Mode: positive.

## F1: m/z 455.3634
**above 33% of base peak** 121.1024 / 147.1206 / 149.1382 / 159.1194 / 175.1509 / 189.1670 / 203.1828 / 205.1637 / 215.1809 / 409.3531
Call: Best ion formula, uncertain: C29H47N2O2+. Some main peaks are unassigned, so the spectrum may be mixed. Observed at 9.6 min.

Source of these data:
Listed for the study as a whole: Homo sapiens, Rattus norvegicus
Mass spectrometer: maXis
Preparation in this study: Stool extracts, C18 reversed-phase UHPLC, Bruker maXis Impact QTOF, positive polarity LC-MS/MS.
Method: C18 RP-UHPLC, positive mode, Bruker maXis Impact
Material: stool
Study: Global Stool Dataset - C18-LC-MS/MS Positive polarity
